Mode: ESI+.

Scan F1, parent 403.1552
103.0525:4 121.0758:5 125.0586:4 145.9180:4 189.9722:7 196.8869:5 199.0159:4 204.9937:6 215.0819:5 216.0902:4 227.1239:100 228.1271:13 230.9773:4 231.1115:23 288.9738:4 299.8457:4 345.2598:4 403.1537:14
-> The ion is C16H28NaO10+. A better scan would help confirm this. It comes off at 185 s. Collision energy 15.
Annotated peaks: 403.1537 = C16H28NaO10+ (precursor); 227.1239 = C10H20NaO4+

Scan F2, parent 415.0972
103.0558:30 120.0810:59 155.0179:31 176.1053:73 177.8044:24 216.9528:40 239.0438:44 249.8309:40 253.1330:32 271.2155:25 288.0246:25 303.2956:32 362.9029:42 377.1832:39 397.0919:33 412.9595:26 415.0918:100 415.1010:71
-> Fragments with one fitting formula: 120.0810 C8H10N+. Often a marker: 120.0810 (phenylalanine immonium); isomers are possible. No confident formula. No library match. It comes off at 216 s. Collision energy 15.

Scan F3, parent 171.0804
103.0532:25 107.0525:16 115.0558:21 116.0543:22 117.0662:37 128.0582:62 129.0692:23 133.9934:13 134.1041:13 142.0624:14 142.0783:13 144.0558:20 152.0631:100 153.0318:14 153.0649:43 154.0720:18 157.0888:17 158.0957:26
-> Ion C12H11O+, likely [M+H]+ of C12H10O; structure open. Some main peaks are unassigned, so the spectrum may be mixed. It comes off at 217 s. Collision energy 15.

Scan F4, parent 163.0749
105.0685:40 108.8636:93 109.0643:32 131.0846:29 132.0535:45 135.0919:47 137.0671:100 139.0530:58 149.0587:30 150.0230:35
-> The ion is C10H11O2+. May be an in-source fragment. Some main peaks are unassigned, so the spectrum may be mixed. It comes off at 197 s. Collision energy 15.

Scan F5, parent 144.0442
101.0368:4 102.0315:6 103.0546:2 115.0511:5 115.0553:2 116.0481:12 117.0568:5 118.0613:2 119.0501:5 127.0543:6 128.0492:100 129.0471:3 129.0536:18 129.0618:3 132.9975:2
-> The ion is C9H6NO+. Another ion of the same compound would help confirm this. It comes off at 158 s. Collision energy 15.

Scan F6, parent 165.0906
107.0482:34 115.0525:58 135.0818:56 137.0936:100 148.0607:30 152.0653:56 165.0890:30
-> The ion is C10H13O2+. A better scan would help confirm this. It comes off at 210 s. Collision energy 15.

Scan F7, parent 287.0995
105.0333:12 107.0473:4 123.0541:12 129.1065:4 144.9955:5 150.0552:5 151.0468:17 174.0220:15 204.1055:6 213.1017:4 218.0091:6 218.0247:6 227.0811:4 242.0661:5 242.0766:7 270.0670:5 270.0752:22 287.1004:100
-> Likely Phenylacetylglutamine, NC(=O)CCC(NC(=O)Cc1ccccc1)C(=O)O (C13H16N2O4, [M+Na]+). A better scan would help confirm this. It comes off at 144 s. Collision energy 15.
Annotated peaks: 287.1004 = C13H16N2NaO4+ (precursor); 270.0752 = C13H13NNaO4+ (loss of NH3); 151.0468 = C5H8N2NaO2+; 150.0552 = C8H8NO2+; 107.0473 = C5H8NaO+; 105.0333 = C7H5O+
Structure candidates for C13H16N2O4 [M+Na]+, most likely first: Phenylacetylglutamine, NC(=O)CCC(NC(=O)Cc1ccccc1)C(=O)O, p=0.73; other, p=0.27

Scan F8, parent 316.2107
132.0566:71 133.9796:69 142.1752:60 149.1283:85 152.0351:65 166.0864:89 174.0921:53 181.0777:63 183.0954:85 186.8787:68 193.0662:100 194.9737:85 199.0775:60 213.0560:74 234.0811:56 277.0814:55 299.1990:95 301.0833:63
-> Ion formula probably C16H30NO5+. A better scan would help confirm this. Some main peaks are unassigned, so the spectrum may be mixed. It comes off at 189 s. Collision energy 15.

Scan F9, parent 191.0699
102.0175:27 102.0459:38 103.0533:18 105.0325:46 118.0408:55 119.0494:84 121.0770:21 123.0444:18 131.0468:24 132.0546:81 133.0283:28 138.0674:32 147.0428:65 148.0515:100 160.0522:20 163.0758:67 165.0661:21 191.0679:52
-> Neutral losses: CO to 163.0758. No confident formula. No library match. It comes off at 196 s. Collision energy 15.

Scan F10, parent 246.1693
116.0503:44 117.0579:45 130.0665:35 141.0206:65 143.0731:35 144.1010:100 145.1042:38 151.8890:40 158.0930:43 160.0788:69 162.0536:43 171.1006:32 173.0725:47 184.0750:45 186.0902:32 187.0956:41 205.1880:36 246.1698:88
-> Neutral losses: C3H9N to 187.0956. No confident formula. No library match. It comes off at 136 s. Collision energy 15.

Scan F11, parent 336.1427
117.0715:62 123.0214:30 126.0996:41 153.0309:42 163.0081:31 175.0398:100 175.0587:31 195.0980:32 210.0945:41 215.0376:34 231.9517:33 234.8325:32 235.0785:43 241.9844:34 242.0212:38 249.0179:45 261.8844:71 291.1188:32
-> No confident formula. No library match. It comes off at 218 s. Collision energy 15.

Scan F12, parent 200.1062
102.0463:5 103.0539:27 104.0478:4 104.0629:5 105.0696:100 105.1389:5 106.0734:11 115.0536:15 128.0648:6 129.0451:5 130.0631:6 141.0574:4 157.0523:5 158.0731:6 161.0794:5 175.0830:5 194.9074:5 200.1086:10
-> Ion formula probably C13H14NO+. It comes off at 148 s. Collision energy 15.
Annotated peaks: 200.1086 = C13H14NO+ (precursor); 115.0536 = C9H7+ (loss of C4H7NO); 105.0696 = C8H9+ (loss of C5H5NO); 103.0539 = C8H7+ (loss of C5H7NO)

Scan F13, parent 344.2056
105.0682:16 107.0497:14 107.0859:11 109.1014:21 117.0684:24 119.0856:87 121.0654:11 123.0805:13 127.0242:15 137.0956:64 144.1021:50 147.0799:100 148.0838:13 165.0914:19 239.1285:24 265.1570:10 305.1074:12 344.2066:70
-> A weak lead: CAR 10:2;O2, C17H29NO6, [M+H]+. A better scan would help confirm this. It comes off at 180 s. Collision energy 15.
Annotated peaks: 344.2066 = C17H30NO6+ (precursor); 239.1285 = C13H19O4+; 165.0914 = C10H13O2+; 147.0799 = C10H11O+; 144.1021 = C7H14NO2+; 137.0956 = C9H13O+; 127.0242 = C2H7O6+; 123.0805 = C8H11O+; 121.0654 = C8H9O+; 119.0856 = C9H11+; 109.1014 = C8H13+; 107.0859 = C8H11+; 107.0497 = C7H7O+

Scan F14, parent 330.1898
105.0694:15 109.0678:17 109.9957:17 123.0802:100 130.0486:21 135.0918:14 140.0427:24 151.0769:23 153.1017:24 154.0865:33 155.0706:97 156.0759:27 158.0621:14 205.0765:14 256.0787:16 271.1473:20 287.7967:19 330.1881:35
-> The ion is C16H28NO6+. A better scan would help confirm this. It comes off at 140 s. Collision energy 15.

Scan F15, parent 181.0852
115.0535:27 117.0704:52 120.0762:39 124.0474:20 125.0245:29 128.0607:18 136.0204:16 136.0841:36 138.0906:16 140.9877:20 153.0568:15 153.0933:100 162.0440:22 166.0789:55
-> The ion is C10H13O3+. A better scan would help confirm this. It comes off at 215 s. Collision energy 15.

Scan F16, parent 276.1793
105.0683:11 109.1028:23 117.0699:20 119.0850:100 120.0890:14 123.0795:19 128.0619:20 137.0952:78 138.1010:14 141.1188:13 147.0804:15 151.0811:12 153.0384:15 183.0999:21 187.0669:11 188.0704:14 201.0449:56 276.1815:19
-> Ion formula probably C13H26NO5+. A better scan would help confirm this. It comes off at 148 s. Collision energy 15.
Annotated peaks: 276.1815 = C13H26NO5+ (precursor); 147.0804 = C10H11O+; 137.0952 = C9H13O+; 123.0795 = C8H11O+; 119.0850 = C9H11+; 117.0699 = C9H9+

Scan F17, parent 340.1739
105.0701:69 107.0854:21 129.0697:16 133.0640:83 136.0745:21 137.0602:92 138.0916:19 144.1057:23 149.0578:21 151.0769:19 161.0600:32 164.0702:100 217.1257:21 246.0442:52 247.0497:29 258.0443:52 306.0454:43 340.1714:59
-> Fragments with one fitting formula: 107.0854 C8H11+, 105.0701 C8H9+. Formula candidates: C17H26NO6+ 0.39. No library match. It comes off at 137 s. Collision energy 15.

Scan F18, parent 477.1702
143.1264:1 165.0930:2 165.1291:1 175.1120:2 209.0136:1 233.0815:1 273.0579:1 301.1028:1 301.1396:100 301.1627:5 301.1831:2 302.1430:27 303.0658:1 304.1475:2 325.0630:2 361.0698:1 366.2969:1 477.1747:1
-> [M+Na]+ of C22H30O10; a weak lead is alpha-CEHC glucuronide, Cc1c(C)c2c(c(C)c1OC1OC(C(=O)O)C(O)C(O)C1O)CCC(C)(CCC(=O)O)O2 or something close to it. Likely class: Organooxygen compounds. It comes off at 209 s. Collision energy 15.
Annotated peaks: 477.1747 = C22H30NaO10+ (precursor); 301.1396 = C16H22NaO4+
Structure candidates for C22H30O10 [M+Na]+, most likely first: alpha-CEHC glucuronide, Cc1c(C)c2c(c(C)c1OC1OC(C(=O)O)C(O)C(O)C1O)CCC(C)(CCC(=O)O)O2, p=0.16; other, p=0.84

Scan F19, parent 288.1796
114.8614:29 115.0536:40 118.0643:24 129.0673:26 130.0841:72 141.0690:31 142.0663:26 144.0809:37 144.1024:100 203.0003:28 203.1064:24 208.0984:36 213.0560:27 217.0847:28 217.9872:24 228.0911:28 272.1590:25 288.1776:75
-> Fragments with one fitting formula: 144.0809 C10H10N+, 142.0663 C10H8N+. No confident formula. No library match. It comes off at 131 s. Collision energy 15.

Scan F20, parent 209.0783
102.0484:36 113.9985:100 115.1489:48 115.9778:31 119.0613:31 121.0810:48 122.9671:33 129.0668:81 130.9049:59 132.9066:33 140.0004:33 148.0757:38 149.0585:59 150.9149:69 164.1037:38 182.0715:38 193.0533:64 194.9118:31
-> Ion formula probably C9H14NaO4+. Another ion of the same compound would help confirm this. Some main peaks are unassigned, so the spectrum may be mixed. It comes off at 189 s. Collision energy 15.

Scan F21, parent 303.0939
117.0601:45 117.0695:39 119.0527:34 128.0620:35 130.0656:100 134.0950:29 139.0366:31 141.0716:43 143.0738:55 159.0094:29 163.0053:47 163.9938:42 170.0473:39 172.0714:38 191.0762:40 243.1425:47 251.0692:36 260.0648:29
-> Fragments with one fitting formula: 130.0656 C9H8N+. Often a marker: 130.0656 (indole methylene); isomers are possible. No confident formula. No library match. It comes off at 161 s. Collision energy 15.

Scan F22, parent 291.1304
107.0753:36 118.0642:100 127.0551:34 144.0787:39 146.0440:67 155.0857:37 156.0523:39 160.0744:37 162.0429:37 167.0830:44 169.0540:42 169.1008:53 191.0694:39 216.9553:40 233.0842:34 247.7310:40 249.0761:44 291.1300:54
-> No confident formula. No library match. It comes off at 195 s. Collision energy 15.

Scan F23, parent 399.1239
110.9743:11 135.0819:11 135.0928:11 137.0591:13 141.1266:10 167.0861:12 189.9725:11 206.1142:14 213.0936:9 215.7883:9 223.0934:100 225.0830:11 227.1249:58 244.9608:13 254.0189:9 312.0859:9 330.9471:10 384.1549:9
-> Neutral losses: C6H8O6 to 223.0934. No confident formula. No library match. It comes off at 186 s. Collision energy 15.

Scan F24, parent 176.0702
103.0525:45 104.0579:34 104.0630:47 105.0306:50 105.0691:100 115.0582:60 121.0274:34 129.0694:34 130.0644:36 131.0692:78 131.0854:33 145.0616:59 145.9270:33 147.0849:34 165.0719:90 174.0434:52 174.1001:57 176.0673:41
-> Neutral losses: CH2O2 to 130.0644. No confident formula. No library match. It comes off at 174 s. Collision energy 15.

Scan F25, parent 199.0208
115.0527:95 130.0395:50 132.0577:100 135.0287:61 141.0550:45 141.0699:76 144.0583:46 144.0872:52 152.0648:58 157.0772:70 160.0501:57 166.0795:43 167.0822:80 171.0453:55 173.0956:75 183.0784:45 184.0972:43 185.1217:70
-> Ion formula probably C6H8NaO6+. May be an in-source fragment. Some main peaks are unassigned, so the spectrum may be mixed. It comes off at 174 s. Collision energy 15.

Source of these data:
Mass spectrometer: Waters SYNAPT G2-S
